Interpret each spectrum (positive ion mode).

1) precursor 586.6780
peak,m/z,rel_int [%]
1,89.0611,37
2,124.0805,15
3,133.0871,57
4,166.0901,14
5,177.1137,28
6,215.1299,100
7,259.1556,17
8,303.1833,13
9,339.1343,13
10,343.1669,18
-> By mass alone: 89.0611 C4H9O2+. Commonly read as 89.0611 (polyethylene glycol unit), though other structures fit. Observed at 5.0 min.

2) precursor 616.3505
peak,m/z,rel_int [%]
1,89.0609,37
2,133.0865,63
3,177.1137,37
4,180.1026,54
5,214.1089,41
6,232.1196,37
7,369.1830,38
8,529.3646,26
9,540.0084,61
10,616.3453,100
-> By mass alone: 89.0609 C4H9O2+. Commonly read as 89.0609 (polyethylene glycol unit), though other structures fit. Observed at 5.0 min.

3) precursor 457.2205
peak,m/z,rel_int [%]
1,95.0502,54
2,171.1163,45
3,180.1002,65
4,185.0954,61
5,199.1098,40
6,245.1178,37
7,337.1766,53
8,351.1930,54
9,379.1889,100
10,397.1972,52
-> Losses from the precursor: C2H4O2 to 397.1972. Observed at 5.1 min.

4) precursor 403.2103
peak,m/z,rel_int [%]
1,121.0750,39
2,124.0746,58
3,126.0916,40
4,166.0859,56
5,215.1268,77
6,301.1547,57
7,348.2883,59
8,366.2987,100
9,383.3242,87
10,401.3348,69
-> Unknown. Observed at 5.1 min.

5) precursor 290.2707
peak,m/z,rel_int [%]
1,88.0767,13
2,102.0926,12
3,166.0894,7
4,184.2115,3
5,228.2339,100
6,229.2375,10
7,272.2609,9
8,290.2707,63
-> Candidate ion formulas, none certain: C16H36NO3+ 0.83. Top candidate: [M+H]+ of C16H35NO3. Assuming C16H36NO3+: fragment formulas: 272.2609 C16H34NO2+, 228.2339 C14H30NO+, 102.0926 C5H12NO+, 88.0767 C4H10NO+. Observed at 5.2 min.

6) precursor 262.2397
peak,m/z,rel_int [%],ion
1,88.0765,14,C4H10NO+
2,118.0871,6,C5H12NO2+
3,149.0237,3,
4,214.2183,100,C13H28NO+ (loss of CH4O2)
5,215.2216,10,
6,244.2273,5,C14H30NO2+ (loss of H2O)
7,262.2392,23,C14H32NO3+ precursor
-> C14H32NO3+; most likely C14H31NO3 as [M+H]+. No structure assigned. Estimated probability 0.81. Observed at 5.2 min.
Possible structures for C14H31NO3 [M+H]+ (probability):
- N,N-bis(2-hydroxyethyl)decan-1-amine oxide, CCCCCCCCCC[N+]([O-])(CCO)CCO, p=0.35
- something else, p=0.65

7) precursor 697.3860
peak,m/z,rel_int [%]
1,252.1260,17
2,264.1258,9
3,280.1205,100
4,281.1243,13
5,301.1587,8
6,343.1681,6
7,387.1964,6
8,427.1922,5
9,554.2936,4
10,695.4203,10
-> Unknown. Observed at 5.3 min.

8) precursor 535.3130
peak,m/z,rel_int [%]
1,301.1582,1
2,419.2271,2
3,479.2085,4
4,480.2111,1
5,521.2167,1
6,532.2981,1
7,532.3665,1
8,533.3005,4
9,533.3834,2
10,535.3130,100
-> Tentative composition C30H44N2NaO5+. Another ion of the same compound would help confirm this. Observed at 5.4 min.

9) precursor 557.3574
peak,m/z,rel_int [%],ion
1,89.0604,6,C4H9O2+ (piece *CCOCCO)
2,133.0873,8,C6H13O3+ (piece *CCOCCOCCO)
3,143.1080,100,C8H15O2+ (piece *CCOC(=O)CCCCC)
4,144.1108,10,
5,177.1142,3,
6,180.1016,4,
7,301.1582,3,
8,502.3015,5,
9,503.3026,4,
10,555.3107,4,
-> Likely CCCCCC(=O)OCCOCCOCCOCCOCCOCCOCCOCCOCCOCCO (C26H52O12, [M+H]+). Class: Fatty Acyls. Estimated probability 0.72. Observed at 5.4 min.
Possible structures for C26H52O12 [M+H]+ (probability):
- CCCCCC(=O)OCCOCCOCCOCCOCCOCCOCCOCCOCCOCCO, p=0.72
- something else, p=0.28

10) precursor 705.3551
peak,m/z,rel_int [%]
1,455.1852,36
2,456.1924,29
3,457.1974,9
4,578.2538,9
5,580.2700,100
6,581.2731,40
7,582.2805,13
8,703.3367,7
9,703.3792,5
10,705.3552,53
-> Candidate ion formulas, none certain: C38H49N4O9+ 0.09. Observed at 5.5 min.

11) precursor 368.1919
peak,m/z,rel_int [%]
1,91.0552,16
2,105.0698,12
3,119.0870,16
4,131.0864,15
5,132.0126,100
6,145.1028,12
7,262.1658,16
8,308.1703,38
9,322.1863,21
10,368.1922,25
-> Losses from the precursor: CH2O2 to 322.1863, C2H4O2 to 308.1703. Candidate ion formulas, none certain: C19H30NO4S+ 0.75. Top candidate: [M+H]+ of C19H29NO4S. Assuming C19H30NO4S+: peaks explained: 322.1863 C18H28NO2S+, 308.1703 C17H26NO2S+, 262.1658 C16H24NS+, 145.1028 C11H13+, 132.0126 C4H6NO2S+, 131.0864 C10H11+, 119.0870 C9H11+, 105.0698 C8H9+, 91.0552 C7H7+. Observed at 5.5 min.

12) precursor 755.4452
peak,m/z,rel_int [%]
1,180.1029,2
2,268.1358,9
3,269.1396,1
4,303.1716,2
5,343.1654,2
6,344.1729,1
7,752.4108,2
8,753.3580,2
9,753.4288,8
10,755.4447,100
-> No annotation. Observed at 5.6 min.

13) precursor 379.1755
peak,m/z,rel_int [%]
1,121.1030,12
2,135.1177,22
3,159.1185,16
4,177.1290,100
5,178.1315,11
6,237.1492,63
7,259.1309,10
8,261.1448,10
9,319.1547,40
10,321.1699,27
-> Losses from the precursor: C2H4O2 to 319.1547. By mass alone: 159.1185 C12H15+, 121.1030 C9H13+. Observed at 5.7 min.

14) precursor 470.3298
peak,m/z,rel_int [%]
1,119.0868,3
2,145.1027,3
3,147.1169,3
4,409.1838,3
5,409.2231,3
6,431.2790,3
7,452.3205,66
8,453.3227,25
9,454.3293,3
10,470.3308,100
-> Losses from the precursor: H2O to 452.3205. Candidate ion formulas, none certain: C22H49NO7P+ 0.08. Observed at 5.8 min.

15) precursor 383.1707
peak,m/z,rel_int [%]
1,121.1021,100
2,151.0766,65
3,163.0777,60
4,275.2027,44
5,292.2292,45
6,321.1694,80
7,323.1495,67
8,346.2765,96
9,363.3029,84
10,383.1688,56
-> Losses from the precursor: C2H4O2 to 323.1495. By mass alone: 121.1021 C9H13+. Observed at 5.8 min.

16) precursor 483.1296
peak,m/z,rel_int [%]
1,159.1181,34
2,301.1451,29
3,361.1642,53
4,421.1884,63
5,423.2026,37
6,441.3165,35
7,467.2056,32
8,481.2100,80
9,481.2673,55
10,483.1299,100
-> By mass alone: 159.1181 C12H15+. Observed at 5.8 min.

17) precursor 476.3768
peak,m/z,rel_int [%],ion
1,95.0873,9,C7H11+
2,118.0868,13,C5H12NO2+
3,135.1176,10,C10H15+
4,149.0983,9,C10H13O+
5,159.1188,10,C12H15+
6,163.1499,8,C12H19+
7,473.2767,22,
8,474.2850,11,
9,474.3229,9,
10,476.3768,100,C29H50NO4+ precursor
-> Tentative composition C29H50NO4+. Estimated probability 0.82. Observed at 5.8 min.

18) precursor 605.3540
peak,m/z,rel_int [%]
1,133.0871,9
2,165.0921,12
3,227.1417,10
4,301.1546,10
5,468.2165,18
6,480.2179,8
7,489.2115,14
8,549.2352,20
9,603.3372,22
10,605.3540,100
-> Tentative composition C28H54NaO12+. The call may need more than this one scan. Observed at 5.8 min.

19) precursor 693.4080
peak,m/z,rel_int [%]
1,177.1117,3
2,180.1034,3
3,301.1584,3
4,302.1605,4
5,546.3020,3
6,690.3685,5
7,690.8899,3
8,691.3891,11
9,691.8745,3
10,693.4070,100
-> Not annotated. Observed at 5.9 min.

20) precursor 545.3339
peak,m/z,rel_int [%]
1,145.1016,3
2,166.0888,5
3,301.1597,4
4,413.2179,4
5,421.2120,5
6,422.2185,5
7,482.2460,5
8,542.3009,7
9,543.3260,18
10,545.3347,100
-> Not annotated. Observed at 5.9 min.

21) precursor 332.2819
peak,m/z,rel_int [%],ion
1,104.0714,3,
2,106.0873,4,
3,118.0872,8,C5H12NO2+
4,212.2395,5,C14H30N+
5,228.2330,5,C14H30NO+
6,254.2478,6,C16H32NO+ (loss of C2H6O3)
7,272.2607,100,C16H34NO2+ (loss of C2H4O2)
8,273.2626,17,
9,314.2708,3,
10,332.2828,19,C18H38NO4+ precursor
-> C18H38NO4+; most likely C18H37NO4 as [M+H]+. No structure assigned. Estimated probability 0.73. Observed at 5.9 min.

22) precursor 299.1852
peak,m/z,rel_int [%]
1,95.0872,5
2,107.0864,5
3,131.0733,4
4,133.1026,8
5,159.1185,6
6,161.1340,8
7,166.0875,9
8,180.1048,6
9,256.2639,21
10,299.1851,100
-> By mass alone: 161.1340 C12H17+, 159.1185 C12H15+, 133.1026 C10H13+, 107.0864 C8H11+, 95.0872 C7H11+. Observed at 5.9 min.

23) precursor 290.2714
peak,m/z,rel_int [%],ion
1,88.0772,19,C4H10NO+
2,118.0874,7,C5H12NO2+
3,122.0822,4,
4,242.2500,100,C15H32NO+ (loss of CH4O2)
5,243.2534,13,
6,272.2606,5,C16H34NO2+ (loss of H2O)
7,290.2712,37,C16H36NO3+ precursor
-> C16H36NO3+; most likely C16H35NO3 as [M+H]+. No structure assigned. Class: Organonitrogen compounds. Estimated probability 0.81. Observed at 6.0 min.
Possible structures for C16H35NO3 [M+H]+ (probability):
- N,N-bis(2-hydroxyethyl)dodecan-1-amine oxide, CCCCCCCCCCCC[N+]([O-])(CCO)CCO, p=0.46
- something else, p=0.54

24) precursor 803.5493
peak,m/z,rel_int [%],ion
1,411.2537,100,
2,412.2573,68,
3,413.2664,30,C24H38NaO4+
4,414.2716,6,
-> Tentative composition C48H76NaO8+. A better scan would help confirm this. Estimated probability 0.80. Observed at 6.3 min.
Possible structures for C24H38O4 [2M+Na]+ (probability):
- 7alpha-hydroxy-3-oxo-5beta-cholan-24-oate, CC(CCC(=O)O)C1CCC2C3C(O)CC4CC(=O)CCC4(C)C3CCC12C, p=0.27
- Apocholic acid, CC(CCC(=O)O)C1CCC2=C3CCC4CC(O)CCC4(C)C3CC(O)C21C, p=0.13
- CC(CCC(=O)O)C1CCC2C3CC(=O)C4CC(O)CCC4(C)C3CCC12C, p=0.10
- 3beta-Hydroxy-11-oxo-5beta-cholan-24-oic Acid, CC(CCC(=O)O)C1CCC2C3CCC4CC(O)CCC4(C)C3C(=O)CC12C, p=0.04
- something else, p=0.46

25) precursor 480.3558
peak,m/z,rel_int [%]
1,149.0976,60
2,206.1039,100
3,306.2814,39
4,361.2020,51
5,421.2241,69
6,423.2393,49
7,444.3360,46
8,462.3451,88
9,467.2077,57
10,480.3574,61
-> Losses from the precursor: H2O to 462.3451, 2 H2O to 444.3360. Observed at 6.4 min.

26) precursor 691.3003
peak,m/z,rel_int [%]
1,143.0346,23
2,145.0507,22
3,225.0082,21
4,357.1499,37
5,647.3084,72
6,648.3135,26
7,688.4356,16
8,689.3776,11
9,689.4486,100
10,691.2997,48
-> Losses from the precursor: CO2 to 647.3084. Observed at 6.5 min.

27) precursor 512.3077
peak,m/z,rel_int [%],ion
1,126.0226,24,C2H8NO3S+
2,151.0760,100,C9H11O2+
3,152.0801,12,
4,329.1759,13,
5,389.1958,16,
6,391.2118,11,C22H31O6+
7,449.2169,19,
8,451.2328,12,
9,509.2375,37,
10,510.2428,19,
-> C27H46NO6S+; most likely C27H45NO6S as [M+H]+. No structure assigned. A better scan would help confirm this. Estimated probability 0.78. Observed at 6.5 min.
Possible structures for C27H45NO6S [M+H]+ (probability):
- Cc1c(O)cc2c(c1C)OC(C)(CCCC(C)CCCC(C)CCC(=O)NCCS(=O)(=O)O)CC2 (in silico), p=0.12
- something else, p=0.88

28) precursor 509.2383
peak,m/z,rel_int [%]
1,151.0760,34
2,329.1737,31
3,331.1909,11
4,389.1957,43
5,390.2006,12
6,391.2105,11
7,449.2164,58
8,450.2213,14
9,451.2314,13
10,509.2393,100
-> Losses from the precursor: C2H4O2 to 449.2164, C6H12O6 to 329.1737. Candidate ion formulas, none certain: C21H37N2O12+ 0.13. Observed at 6.5 min.

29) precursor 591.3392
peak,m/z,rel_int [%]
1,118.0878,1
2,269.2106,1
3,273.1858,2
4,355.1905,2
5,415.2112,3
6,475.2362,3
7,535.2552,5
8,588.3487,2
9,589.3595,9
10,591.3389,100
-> By mass alone: 118.0878 C5H12NO2+. Observed at 6.6 min.

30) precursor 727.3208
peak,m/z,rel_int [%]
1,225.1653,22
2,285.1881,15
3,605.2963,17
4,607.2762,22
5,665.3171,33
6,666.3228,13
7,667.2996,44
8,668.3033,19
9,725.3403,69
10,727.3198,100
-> Losses from the precursor: C2H4O2 to 667.2996. Observed at 6.7 min.

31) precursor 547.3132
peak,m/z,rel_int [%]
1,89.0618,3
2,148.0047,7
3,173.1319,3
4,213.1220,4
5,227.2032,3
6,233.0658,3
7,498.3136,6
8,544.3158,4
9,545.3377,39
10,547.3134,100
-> By mass alone: 89.0618 C4H9O2+. Observed at 6.7 min.

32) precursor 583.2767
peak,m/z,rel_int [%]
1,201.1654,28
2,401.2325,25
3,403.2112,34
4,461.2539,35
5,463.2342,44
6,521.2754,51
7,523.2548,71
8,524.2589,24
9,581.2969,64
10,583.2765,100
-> Losses from the precursor: C2H4O2 to 523.2548, C6H12O6 to 403.2112. Observed at 6.7 min.

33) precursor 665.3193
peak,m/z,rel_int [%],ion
1,357.1499,100,
2,425.2330,11,C24H34NaO5+
3,485.2543,16,C26H38NaO7+
4,545.2770,23,
5,547.2919,13,
6,605.2983,48,C30H46NaO11+ (loss of C2H4O2)
7,606.2998,21,
8,607.3112,23,
9,662.4217,22,
10,665.3198,92,C32H50NaO13+ precursor
-> Tentative composition C32H50NaO13+. Estimated probability 0.52. Observed at 6.7 min.

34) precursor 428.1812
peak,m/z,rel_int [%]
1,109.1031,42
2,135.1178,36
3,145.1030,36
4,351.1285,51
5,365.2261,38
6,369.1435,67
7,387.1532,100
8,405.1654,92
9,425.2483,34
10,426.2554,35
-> By mass alone: 109.1031 C8H13+. Observed at 6.8 min.

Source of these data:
Organism: Homo sapiens
Instrument: maXis
Preparation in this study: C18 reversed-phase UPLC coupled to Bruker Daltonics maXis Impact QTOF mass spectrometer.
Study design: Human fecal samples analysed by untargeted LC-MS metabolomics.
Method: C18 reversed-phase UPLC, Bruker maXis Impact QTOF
Material: feces
Dataset: ONR - Human- QTOF
Accession: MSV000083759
